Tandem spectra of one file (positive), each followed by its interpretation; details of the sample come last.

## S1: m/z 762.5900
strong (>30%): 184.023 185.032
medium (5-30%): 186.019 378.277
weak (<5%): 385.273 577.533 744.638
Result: Best ion formula, uncertain: C42H85NO8P+. A better scan would help confirm this. tR 45.6 min.

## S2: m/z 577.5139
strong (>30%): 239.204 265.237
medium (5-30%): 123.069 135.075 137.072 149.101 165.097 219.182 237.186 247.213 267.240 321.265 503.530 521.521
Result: The ion is C37H69O4+. A better scan would help confirm this. tR 45.7 min.

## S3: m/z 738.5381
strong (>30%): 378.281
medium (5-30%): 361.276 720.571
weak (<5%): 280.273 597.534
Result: Best ion formula, uncertain: C42H77NO7P+. tR 45.9 min.

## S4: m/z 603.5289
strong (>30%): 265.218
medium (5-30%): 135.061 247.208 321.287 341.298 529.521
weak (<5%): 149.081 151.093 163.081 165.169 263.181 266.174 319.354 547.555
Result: The ion is C39H71O4+. A better scan would help confirm this. tR 46.0 min.

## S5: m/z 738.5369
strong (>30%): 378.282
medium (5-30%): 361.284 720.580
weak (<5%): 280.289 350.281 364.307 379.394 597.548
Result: Best ion formula, uncertain: C42H77NO7P+. tR 44.8 min.

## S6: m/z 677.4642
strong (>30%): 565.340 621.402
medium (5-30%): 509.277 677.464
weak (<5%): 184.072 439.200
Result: Fragments: 621.402 C39H58O4P+, 565.340 C35H50O4P+, 509.277 C31H42O4P+. Best ion formula, uncertain: C43H66O4P+. tR 46.2 min.

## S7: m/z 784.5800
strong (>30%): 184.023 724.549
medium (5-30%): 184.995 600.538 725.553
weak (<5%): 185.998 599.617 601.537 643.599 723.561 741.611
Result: Ion C44H83NO8P+, likely [M+H]+ of C44H82NO8P; structure open. A better scan would help confirm this. tR 45.4 min.

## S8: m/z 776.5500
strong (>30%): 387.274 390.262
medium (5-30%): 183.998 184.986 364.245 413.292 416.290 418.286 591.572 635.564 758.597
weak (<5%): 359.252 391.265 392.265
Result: The ion is C45H79NO7P+. Class: Glycerophospholipids. A better scan would help confirm this. tR 45.5 min.

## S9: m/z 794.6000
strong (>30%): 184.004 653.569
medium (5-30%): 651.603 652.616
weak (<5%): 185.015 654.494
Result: Best ion formula, uncertain: C46H85NO7P+. A better scan would help confirm this. tR 44.9 min.

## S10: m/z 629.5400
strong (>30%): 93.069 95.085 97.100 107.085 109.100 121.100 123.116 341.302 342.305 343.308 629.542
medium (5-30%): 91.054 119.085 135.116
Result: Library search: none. Formula: undetermined. Fragments with one fitting formula: 109.100 C8H13+, 95.085 C7H11+, 93.069 C7H9+. tR 46.0 min.

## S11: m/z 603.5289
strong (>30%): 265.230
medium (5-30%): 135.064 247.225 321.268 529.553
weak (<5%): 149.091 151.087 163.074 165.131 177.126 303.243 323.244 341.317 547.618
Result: The ion is C39H71O4+. A better scan would help confirm this. tR 44.9 min.

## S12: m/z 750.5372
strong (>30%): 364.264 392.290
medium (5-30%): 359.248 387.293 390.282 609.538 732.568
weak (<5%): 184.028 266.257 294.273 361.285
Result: Best ion formula, uncertain: C43H77NO7P+. tR 45.3 min.

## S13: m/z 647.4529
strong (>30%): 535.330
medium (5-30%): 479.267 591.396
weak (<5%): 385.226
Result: Assigned ions: 535.330 C34H48O3P+, 479.267 C30H40O3P+. Likely Irgafos 168, CC(C)(C)c1ccc(OP(Oc2ccc(C(C)(C)C)cc2C(C)(C)C)Oc2ccc(C(C)(C)C)cc2C(C)(C)C)c(C(C)(C)C)c1 or a close isomer (C42H63O3P, [M+H]+). tR 45.4 min.
Chance of each structure for C42H63O3P [M+H]+: 41% Irgafos 168, CC(C)(C)c1ccc(OP(Oc2ccc(C(C)(C)C)cc2C(C)(C)C)Oc2ccc(C(C)(C)C)cc2C(C)(C)C)c(C(C)(C)C)c1; 59% none of these

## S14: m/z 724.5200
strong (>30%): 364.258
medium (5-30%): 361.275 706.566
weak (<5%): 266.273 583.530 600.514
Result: Best ion formula, uncertain: C41H75NO7P+. Class: Glycerophospholipids. A better scan would help confirm this. tR 45.2 min.

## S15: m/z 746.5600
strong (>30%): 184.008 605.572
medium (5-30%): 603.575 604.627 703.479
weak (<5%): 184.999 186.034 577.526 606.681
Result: Best ion formula, uncertain: C41H81NO8P+. A better scan would help confirm this. tR 45.8 min.

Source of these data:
Organism: Homo sapiens
MS platform: LTQ Orbitrap Velos
Preparation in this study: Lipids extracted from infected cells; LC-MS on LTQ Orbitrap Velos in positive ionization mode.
Treatment: icSARS-CoV infection
Material: cells
Strain: 2B4
Dose: MOI 5
Time: 24 h post-infection
Method: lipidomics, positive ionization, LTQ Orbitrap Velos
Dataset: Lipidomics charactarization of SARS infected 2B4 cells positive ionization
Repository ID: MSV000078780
